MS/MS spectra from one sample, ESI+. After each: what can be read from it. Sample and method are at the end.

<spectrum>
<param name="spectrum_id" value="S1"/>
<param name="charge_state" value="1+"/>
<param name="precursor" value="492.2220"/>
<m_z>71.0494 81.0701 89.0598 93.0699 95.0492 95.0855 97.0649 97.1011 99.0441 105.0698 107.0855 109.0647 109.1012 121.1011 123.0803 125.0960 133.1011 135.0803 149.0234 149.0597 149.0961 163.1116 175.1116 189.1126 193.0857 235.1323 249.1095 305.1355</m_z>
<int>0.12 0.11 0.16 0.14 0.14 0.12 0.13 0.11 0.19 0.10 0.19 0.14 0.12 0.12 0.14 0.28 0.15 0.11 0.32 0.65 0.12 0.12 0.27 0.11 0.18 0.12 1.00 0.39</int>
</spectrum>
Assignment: Ion C25H34NO9+, likely [M+NH4]+ of C25H30O9; structure open. This scan alone may not settle the call. Confidence 0.76. It comes off at 3.3 min.
Peak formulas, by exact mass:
- 71.0494 C4H7O+
- 81.0701 C6H9+
- 89.0598 C4H9O2+
- 93.0699 C7H9+
- 95.0492 C6H7O+
- 95.0855 C7H11+
- 97.0649 C6H9O+
- 97.1011 C7H13+
- 99.0441 C5H7O2+
- 105.0698 C8H9+
- 107.0855 C8H11+
- 109.0647 C7H9O+
- 109.1012 C8H13+
- 121.1011 C9H13+
- 125.0960 C8H13O+
- 133.1011 C10H13+
- 135.0803 C9H11O+
- 149.0234 C8H5O3+
- 149.0597 C9H9O2+
- 149.0961 C10H13O+
- 163.1116 C11H15O+
- 175.1116 C12H15O+
- 189.1126 C9H17O4+
- 193.0857 C11H13O3+
- 235.1323 C14H19O3+

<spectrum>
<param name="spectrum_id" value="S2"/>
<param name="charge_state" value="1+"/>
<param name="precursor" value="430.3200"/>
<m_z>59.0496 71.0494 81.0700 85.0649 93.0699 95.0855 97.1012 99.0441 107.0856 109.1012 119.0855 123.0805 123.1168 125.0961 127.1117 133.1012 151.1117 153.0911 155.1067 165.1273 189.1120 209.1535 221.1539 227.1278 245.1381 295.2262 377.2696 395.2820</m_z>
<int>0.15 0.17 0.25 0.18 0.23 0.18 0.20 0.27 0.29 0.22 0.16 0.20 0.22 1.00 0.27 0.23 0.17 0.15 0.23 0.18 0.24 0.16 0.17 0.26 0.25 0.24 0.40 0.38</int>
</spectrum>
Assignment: Precursor loses H2O + NH3 to 395.2820. Low-mass fragments fit 133.1012 C10H13+, 123.1168 C9H15+, 119.0855 C9H11+, 109.1012 C8H13+, 107.0856 C8H11+, 97.1012 C7H13+, 95.0855 C7H11+, 93.0699 C7H9+, 81.0700 C6H9+, 71.0494 C4H7O+, 59.0496 C3H7O+. It comes off at 3.3 min.

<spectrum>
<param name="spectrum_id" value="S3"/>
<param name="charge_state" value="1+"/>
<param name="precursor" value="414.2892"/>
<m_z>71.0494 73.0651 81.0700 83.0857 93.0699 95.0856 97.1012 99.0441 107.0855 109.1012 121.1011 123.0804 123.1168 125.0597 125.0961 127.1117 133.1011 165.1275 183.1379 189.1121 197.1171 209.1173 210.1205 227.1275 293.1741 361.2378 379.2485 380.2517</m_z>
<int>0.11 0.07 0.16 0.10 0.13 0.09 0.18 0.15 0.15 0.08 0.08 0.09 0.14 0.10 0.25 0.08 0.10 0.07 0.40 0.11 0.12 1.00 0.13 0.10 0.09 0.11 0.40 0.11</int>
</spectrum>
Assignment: Low-mass fragments fit 133.1011 C10H13+, 123.1168 C9H15+, 121.1011 C9H13+, 109.1012 C8H13+, 107.0855 C8H11+, 97.1012 C7H13+, 95.0856 C7H11+, 93.0699 C7H9+, 83.0857 C6H11+, 81.0700 C6H9+, 73.0651 C4H9O+, 71.0494 C4H7O+. It comes off at 3.3 min.

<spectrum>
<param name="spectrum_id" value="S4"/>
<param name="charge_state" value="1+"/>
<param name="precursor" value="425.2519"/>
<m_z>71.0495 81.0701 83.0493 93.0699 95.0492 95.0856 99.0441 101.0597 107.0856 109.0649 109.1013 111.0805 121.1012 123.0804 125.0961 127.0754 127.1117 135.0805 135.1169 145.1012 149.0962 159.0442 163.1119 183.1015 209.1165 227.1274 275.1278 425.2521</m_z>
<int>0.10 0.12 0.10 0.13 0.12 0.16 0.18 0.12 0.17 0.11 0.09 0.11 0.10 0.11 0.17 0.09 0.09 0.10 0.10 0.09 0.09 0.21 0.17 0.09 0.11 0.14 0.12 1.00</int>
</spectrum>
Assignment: Tentative composition C21H38NaO7+. This scan alone may not settle the call. Confidence 0.71. It comes off at 3.3 min.
Peak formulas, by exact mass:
- 71.0495 C4H7O+
- 81.0701 C6H9+
- 83.0493 C5H7O+
- 93.0699 C7H9+
- 95.0492 C6H7O+
- 95.0856 C7H11+
- 99.0441 C5H7O2+
- 101.0597 C5H9O2+
- 107.0856 C8H11+
- 109.0649 C7H9O+
- 109.1013 C8H13+
- 111.0805 C7H11O+
- 121.1012 C9H13+
- 125.0961 C8H13O+
- 127.0754 C7H11O2+
- 127.1117 C8H15O+
- 135.0805 C9H11O+
- 135.1169 C10H15+
- 145.1012 C11H13+
- 149.0962 C10H13O+
- 159.0442 C10H7O2+
- 163.1119 C11H15O+
- 183.1015 C10H15O3+
- 209.1165 C12H17O3+
- 227.1274 C12H19O4+
- 425.2521 precursor

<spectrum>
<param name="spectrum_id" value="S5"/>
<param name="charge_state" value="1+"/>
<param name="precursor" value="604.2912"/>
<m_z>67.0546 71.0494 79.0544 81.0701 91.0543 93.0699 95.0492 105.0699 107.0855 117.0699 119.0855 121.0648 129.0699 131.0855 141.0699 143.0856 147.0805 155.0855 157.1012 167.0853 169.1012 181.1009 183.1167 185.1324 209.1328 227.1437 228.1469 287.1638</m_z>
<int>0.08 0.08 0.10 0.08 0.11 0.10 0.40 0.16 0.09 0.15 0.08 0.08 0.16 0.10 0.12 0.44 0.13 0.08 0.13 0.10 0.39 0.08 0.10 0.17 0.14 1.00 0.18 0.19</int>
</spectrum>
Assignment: Low-mass fragments fit 169.1012 C13H13+, 157.1012 C12H13+, 155.0855 C12H11+, 143.0856 C11H11+, 141.0699 C11H9+, 131.0855 C10H11+, 129.0699 C10H9+, 119.0855 C9H11+, 117.0699 C9H9+, 107.0855 C8H11+, 105.0699 C8H9+, 93.0699 C7H9+, 91.0543 C7H7+, 81.0701 C6H9+, 79.0544 C6H7+, 71.0494 C4H7O+, 67.0546 C5H7+. Candidate ion formulas, none certain: C35H42NO8+, score 0.20. It comes off at 3.3 min.

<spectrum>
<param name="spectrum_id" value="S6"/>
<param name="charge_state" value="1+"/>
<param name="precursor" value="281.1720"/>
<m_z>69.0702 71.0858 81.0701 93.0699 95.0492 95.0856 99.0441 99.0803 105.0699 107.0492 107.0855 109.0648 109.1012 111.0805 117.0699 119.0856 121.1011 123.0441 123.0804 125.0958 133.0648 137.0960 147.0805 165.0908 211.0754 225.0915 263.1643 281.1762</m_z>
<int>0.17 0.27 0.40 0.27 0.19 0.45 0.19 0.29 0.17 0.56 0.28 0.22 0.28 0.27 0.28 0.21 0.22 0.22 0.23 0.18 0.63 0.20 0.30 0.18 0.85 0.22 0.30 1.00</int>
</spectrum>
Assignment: Tentative composition C16H25O4+. Confidence 0.73. It comes off at 3.3 min.
Peak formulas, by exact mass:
- 69.0702 C5H9+
- 71.0858 C5H11+
- 81.0701 C6H9+
- 93.0699 C7H9+
- 95.0492 C6H7O+
- 95.0856 C7H11+
- 99.0441 C5H7O2+
- 99.0803 C6H11O+
- 105.0699 C8H9+
- 107.0492 C7H7O+
- 107.0855 C8H11+
- 109.0648 C7H9O+
- 109.1012 C8H13+
- 111.0805 C7H11O+
- 117.0699 C9H9+
- 119.0856 C9H11+
- 121.1011 C9H13+
- 123.0441 C7H7O2+
- 125.0958 C8H13O+
- 133.0648 C9H9O+
- 137.0960 C9H13O+
- 147.0805 C10H11O+
- 165.0908 C10H13O2+
- 263.1643 C16H23O3+ (H2O lost)
- 281.1762 precursor

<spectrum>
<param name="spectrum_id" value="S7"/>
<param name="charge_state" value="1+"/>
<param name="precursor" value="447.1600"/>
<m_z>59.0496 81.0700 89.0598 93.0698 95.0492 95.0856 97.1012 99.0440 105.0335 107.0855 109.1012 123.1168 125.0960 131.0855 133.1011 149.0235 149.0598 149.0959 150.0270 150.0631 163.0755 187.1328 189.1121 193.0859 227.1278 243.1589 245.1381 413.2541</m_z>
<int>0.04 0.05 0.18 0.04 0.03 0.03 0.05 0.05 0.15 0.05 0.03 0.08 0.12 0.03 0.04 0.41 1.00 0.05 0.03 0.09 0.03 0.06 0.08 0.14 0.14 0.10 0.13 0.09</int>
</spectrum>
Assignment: Low-mass fragments fit 123.1168 C9H15+, 107.0855 C8H11+, 97.1012 C7H13+, 89.0598 C4H9O2+. Possible markers: 89.0598 (polyethylene glycol unit). Candidate ion formulas, none certain: C18H27N2O11+, score 0.28. It comes off at 3.3 min.

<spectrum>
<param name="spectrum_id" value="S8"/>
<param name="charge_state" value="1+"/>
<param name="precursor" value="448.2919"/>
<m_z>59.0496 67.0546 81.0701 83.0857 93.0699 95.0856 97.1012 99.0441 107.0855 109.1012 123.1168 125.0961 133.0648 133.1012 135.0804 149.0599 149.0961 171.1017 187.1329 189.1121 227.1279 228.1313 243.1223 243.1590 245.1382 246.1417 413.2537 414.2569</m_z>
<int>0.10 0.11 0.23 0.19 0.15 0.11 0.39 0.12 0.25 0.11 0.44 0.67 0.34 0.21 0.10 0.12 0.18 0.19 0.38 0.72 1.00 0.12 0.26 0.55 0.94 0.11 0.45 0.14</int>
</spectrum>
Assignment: Tentative composition C22H42NO8+. It comes off at 3.3 min.
Peak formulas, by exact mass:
- 59.0496 C3H7O+
- 67.0546 C5H7+
- 81.0701 C6H9+
- 83.0857 C6H11+
- 93.0699 C7H9+
- 95.0856 C7H11+
- 97.1012 C7H13+
- 99.0441 C5H7O2+
- 107.0855 C8H11+
- 109.1012 C8H13+
- 123.1168 C9H15+
- 125.0961 C8H13O+
- 133.0648 C9H9O+
- 133.1012 C10H13+
- 135.0804 C9H11O+
- 149.0599 C9H9O2+
- 149.0961 C10H13O+
- 171.1017 C9H15O3+
- 187.1329 C10H19O3+
- 189.1121 C9H17O4+
- 227.1279 C12H19O4+
- 243.1223 C12H19O5+
- 243.1590 C13H23O4+
- 245.1382 C12H21O5+
- 413.2537 C22H37O7+ (H2O + NH3 lost)

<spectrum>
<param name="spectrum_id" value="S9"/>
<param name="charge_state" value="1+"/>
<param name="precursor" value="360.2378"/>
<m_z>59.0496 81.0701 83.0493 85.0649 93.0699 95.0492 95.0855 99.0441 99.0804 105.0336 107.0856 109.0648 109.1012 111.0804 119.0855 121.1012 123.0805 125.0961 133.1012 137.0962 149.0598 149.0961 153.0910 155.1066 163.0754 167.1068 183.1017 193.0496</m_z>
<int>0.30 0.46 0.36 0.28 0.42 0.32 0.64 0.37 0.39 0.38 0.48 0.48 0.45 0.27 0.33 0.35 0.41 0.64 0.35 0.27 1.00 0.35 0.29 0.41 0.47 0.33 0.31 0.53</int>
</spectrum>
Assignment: Ion C18H34NO6+, likely [M+NH4]+ of C18H30O6; structure open. Confidence 0.81. It comes off at 3.3 min.
Peak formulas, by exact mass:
- 59.0496 C3H7O+
- 81.0701 C6H9+
- 83.0493 C5H7O+
- 85.0649 C5H9O+
- 93.0699 C7H9+
- 95.0492 C6H7O+
- 95.0855 C7H11+
- 99.0441 C5H7O2+
- 99.0804 C6H11O+
- 105.0336 C7H5O+
- 107.0856 C8H11+
- 109.0648 C7H9O+
- 109.1012 C8H13+
- 111.0804 C7H11O+
- 119.0855 C9H11+
- 121.1012 C9H13+
- 125.0961 C8H13O+
- 133.1012 C10H13+
- 137.0962 C9H13O+
- 149.0598 C9H9O2+
- 149.0961 C10H13O+
- 153.0910 C9H13O2+
- 155.1066 C9H15O2+
- 163.0754 C10H11O2+
- 167.1068 C10H15O2+
- 183.1017 C10H15O3+
- 193.0496 C10H9O4+

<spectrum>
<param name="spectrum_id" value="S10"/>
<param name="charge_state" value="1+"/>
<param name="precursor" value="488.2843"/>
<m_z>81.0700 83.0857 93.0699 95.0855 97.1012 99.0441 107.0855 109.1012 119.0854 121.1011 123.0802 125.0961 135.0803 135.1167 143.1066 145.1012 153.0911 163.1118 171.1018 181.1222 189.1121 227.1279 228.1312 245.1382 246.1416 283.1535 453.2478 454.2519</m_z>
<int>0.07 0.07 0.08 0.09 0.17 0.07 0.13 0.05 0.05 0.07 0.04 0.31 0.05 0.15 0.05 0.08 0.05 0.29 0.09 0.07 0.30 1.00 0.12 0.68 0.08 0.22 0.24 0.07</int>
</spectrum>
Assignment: Tentative composition C24H42NO9+. Another ion of the same compound would help confirm this. Confidence 0.72. It comes off at 3.3 min.
Peak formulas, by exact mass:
- 81.0700 C6H9+
- 83.0857 C6H11+
- 93.0699 C7H9+
- 95.0855 C7H11+
- 97.1012 C7H13+
- 99.0441 C5H7O2+
- 107.0855 C8H11+
- 109.1012 C8H13+
- 119.0854 C9H11+
- 121.1011 C9H13+
- 125.0961 C8H13O+
- 135.0803 C9H11O+
- 135.1167 C10H15+
- 143.1066 C8H15O2+
- 145.1012 C11H13+
- 153.0911 C9H13O2+
- 163.1118 C11H15O+
- 171.1018 C9H15O3+
- 181.1222 C11H17O2+
- 189.1121 C9H17O4+
- 227.1279 C12H19O4+
- 245.1382 C12H21O5+
- 283.1535 C15H23O5+
- 453.2478 C24H37O8+ (H2O + NH3 lost)

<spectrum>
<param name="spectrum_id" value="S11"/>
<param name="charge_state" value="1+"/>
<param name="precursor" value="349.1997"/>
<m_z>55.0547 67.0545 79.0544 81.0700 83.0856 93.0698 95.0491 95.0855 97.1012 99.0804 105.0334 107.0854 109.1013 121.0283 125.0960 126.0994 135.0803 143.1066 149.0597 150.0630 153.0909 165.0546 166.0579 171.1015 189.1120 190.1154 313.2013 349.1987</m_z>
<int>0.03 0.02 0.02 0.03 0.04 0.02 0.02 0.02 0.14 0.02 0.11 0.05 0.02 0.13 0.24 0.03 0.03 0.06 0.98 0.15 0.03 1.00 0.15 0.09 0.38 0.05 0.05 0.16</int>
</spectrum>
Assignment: Tentative composition C20H29O5+. This scan alone may not settle the call. Confidence 0.81. It comes off at 3.4 min.
Peak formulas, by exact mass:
- 83.0856 C6H11+
- 97.1012 C7H13+
- 105.0334 C7H5O+
- 107.0854 C8H11+
- 121.0283 C7H5O2+
- 125.0960 C8H13O+
- 143.1066 C8H15O2+
- 149.0597 C9H9O2+
- 165.0546 C9H9O3+
- 171.1015 C9H15O3+
- 189.1120 C9H17O4+
- 349.1987 precursor

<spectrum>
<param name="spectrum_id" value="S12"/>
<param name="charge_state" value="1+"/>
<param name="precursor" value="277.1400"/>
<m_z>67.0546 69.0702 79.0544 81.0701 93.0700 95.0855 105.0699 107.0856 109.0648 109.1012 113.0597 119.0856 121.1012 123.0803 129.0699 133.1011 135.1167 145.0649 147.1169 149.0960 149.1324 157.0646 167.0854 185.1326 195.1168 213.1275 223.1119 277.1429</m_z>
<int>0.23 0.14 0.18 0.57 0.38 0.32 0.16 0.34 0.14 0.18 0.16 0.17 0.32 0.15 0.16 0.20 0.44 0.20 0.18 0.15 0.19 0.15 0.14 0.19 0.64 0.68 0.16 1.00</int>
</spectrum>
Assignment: Tentative composition C14H22NaO4+. Another ion of the same compound would help confirm this. Confidence 0.76. It comes off at 3.3 min.
Peak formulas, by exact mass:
- 67.0546 C5H7+
- 69.0702 C5H9+
- 79.0544 C6H7+
- 81.0701 C6H9+
- 93.0700 C7H9+
- 95.0855 C7H11+
- 105.0699 C8H9+
- 107.0856 C8H11+
- 109.0648 C7H9O+
- 109.1012 C8H13+
- 113.0597 C6H9O2+
- 119.0856 C9H11+
- 121.1012 C9H13+
- 129.0699 C10H9+
- 133.1011 C10H13+
- 135.1167 C10H15+
- 145.0649 C10H9O+
- 147.1169 C11H15+
- 149.0960 C10H13O+
- 149.1324 C11H17+
- 157.0646 C11H9O+
- 167.0854 C13H11+
- 185.1326 C14H17+ (H5NaO4 lost)
- 277.1429 precursor

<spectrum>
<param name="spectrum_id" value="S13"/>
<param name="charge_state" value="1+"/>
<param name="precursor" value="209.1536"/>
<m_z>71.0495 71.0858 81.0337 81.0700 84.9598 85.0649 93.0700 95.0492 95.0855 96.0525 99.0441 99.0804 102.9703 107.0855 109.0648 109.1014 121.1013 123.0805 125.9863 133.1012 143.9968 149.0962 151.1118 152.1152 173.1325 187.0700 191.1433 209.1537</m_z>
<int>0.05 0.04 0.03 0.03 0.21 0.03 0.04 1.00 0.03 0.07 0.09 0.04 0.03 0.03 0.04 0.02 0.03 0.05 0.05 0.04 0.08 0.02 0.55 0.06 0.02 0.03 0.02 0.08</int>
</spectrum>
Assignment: Ion C13H21O2+, likely [M+H]+ of C13H20O2; structure open. Confidence 0.82. It comes off at 3.3 min.
Peak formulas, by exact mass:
- 71.0495 C4H7O+
- 71.0858 C5H11+
- 93.0700 C7H9+
- 95.0492 C6H7O+
- 99.0441 C5H7O2+
- 99.0804 C6H11O+
- 133.1012 C10H13+ (C3H8O2 lost)
- 151.1118 C10H15O+ (C3H6O lost)
- 209.1537 precursor

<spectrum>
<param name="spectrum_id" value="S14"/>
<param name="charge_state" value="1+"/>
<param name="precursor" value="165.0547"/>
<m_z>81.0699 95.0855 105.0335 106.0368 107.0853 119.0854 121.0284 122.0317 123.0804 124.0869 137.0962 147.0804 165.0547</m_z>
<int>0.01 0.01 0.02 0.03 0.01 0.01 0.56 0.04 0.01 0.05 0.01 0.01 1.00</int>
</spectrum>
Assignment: Tentative composition C9H9O3+. Confidence 0.67. It comes off at 3.3 min.
Peak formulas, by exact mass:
- 121.0284 C7H5O2+ (C2H4O lost)
- 165.0547 precursor

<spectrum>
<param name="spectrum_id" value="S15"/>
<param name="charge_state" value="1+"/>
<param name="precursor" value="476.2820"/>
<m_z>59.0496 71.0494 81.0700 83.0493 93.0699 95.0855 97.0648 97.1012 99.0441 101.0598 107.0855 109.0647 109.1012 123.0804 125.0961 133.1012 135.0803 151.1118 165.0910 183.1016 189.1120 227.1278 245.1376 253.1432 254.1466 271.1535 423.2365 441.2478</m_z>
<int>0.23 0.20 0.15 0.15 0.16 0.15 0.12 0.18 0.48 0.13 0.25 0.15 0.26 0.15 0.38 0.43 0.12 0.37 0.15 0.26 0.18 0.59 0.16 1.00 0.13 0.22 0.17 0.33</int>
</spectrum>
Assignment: Tentative composition C23H42NO9+. This scan alone may not settle the call. Confidence 0.73. It comes off at 3.3 min.
Peak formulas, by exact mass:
- 59.0496 C3H7O+
- 71.0494 C4H7O+
- 81.0700 C6H9+
- 83.0493 C5H7O+
- 93.0699 C7H9+
- 95.0855 C7H11+
- 97.0648 C6H9O+
- 97.1012 C7H13+
- 99.0441 C5H7O2+
- 101.0598 C5H9O2+
- 107.0855 C8H11+
- 109.0647 C7H9O+
- 109.1012 C8H13+
- 125.0961 C8H13O+
- 133.1012 C10H13+
- 135.0803 C9H11O+
- 151.1118 C10H15O+
- 165.0910 C10H13O2+
- 183.1016 C10H15O3+
- 189.1120 C9H17O4+
- 227.1278 C12H19O4+
- 245.1376 C12H21O5+
- 253.1432 C14H21O4+
- 271.1535 C14H23O5+
- 423.2365 C23H35O7+ (2 H2O + NH3 lost)
- 441.2478 C23H37O8+ (H2O + NH3 lost)

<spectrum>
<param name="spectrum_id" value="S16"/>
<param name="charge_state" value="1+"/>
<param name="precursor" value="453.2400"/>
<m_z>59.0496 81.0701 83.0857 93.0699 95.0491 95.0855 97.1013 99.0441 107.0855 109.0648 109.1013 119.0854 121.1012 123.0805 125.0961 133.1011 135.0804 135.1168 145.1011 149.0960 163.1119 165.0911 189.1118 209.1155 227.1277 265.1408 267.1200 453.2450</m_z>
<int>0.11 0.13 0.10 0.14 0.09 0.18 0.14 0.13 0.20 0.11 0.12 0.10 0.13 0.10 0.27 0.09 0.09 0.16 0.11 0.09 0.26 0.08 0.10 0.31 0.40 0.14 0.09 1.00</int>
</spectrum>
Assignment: Low-mass fragments fit 145.1011 C11H13+, 135.1168 C10H15+, 133.1011 C10H13+, 121.1012 C9H13+, 119.0854 C9H11+, 109.1013 C8H13+, 107.0855 C8H11+, 97.1013 C7H13+, 95.0855 C7H11+, 93.0699 C7H9+, 83.0857 C6H11+, 81.0701 C6H9+, 59.0496 C3H7O+. It comes off at 3.3 min.

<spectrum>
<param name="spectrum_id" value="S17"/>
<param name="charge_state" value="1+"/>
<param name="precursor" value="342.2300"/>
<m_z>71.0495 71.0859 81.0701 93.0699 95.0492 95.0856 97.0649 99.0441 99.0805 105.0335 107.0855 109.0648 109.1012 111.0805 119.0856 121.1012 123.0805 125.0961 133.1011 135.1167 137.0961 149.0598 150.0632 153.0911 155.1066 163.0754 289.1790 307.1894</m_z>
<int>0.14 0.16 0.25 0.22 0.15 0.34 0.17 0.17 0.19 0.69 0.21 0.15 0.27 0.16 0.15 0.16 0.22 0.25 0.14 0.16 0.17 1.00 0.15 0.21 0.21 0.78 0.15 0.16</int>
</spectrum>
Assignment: Low-mass fragments fit 135.1167 C10H15+, 133.1011 C10H13+, 121.1012 C9H13+, 119.0856 C9H11+, 109.1012 C8H13+, 107.0855 C8H11+, 95.0856 C7H11+, 93.0699 C7H9+, 81.0701 C6H9+, 71.0859 C5H11+, 71.0495 C4H7O+. Candidate ion formulas, none certain: C17H33N3O2P+, score 0.15. It comes off at 3.3 min.

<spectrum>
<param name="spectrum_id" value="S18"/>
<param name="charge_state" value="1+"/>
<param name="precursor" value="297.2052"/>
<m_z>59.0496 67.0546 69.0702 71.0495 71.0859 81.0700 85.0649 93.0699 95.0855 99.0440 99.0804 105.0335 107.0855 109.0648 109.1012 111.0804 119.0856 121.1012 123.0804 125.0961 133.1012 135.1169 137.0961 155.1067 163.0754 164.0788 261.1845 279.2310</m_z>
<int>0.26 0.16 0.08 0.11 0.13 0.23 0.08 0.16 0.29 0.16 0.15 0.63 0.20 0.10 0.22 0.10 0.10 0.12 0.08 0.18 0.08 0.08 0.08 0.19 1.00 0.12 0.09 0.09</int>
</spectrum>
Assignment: The ion is C17H29O4+. This scan alone may not settle the call. Confidence 0.92. It comes off at 3.3 min.
Peak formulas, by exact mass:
- 59.0496 C3H7O+
- 67.0546 C5H7+
- 69.0702 C5H9+
- 71.0495 C4H7O+
- 71.0859 C5H11+
- 81.0700 C6H9+
- 85.0649 C5H9O+
- 93.0699 C7H9+
- 95.0855 C7H11+
- 99.0440 C5H7O2+
- 99.0804 C6H11O+
- 105.0335 C7H5O+
- 107.0855 C8H11+
- 109.0648 C7H9O+
- 109.1012 C8H13+
- 111.0804 C7H11O+
- 119.0856 C9H11+
- 121.1012 C9H13+
- 125.0961 C8H13O+
- 133.1012 C10H13+
- 135.1169 C10H15+
- 137.0961 C9H13O+
- 155.1067 C9H15O2+
- 163.0754 C10H11O2+
- 261.1845 C17H25O2+ (2 H2O lost)

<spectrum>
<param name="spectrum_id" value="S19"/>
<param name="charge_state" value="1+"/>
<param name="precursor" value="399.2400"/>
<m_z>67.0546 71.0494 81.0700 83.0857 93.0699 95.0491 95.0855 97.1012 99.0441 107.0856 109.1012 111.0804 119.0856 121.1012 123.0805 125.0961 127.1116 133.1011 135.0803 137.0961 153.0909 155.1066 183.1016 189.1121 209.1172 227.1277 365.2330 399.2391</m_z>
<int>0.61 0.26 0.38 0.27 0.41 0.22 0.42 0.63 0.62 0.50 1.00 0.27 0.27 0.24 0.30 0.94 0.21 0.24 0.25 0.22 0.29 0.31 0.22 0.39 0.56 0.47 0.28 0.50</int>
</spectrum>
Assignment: Ion C21H35O7+, likely [M+H]+ of C21H34O7; structure open. Confidence 0.85. It comes off at 3.3 min.
Peak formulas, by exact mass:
- 67.0546 C5H7+
- 71.0494 C4H7O+
- 81.0700 C6H9+
- 83.0857 C6H11+
- 93.0699 C7H9+
- 95.0491 C6H7O+
- 95.0855 C7H11+
- 97.1012 C7H13+
- 99.0441 C5H7O2+
- 107.0856 C8H11+
- 109.1012 C8H13+
- 111.0804 C7H11O+
- 119.0856 C9H11+
- 121.1012 C9H13+
- 125.0961 C8H13O+
- 127.1116 C8H15O+
- 133.1011 C10H13+
- 135.0803 C9H11O+
- 137.0961 C9H13O+
- 153.0909 C9H13O2+
- 155.1066 C9H15O2+
- 183.1016 C10H15O3+
- 189.1121 C9H17O4+
- 209.1172 C12H17O3+
- 227.1277 C12H19O4+
- 399.2391 precursor

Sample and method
Organism or sample type: Homo sapiens
Instrument: Q Exactive
Sample metadata: material: arm skin swab; method: C18 reverse phase, positive ESI, Q Exactive; extract: ethanol-water (9:1); time: day 12
MassIVE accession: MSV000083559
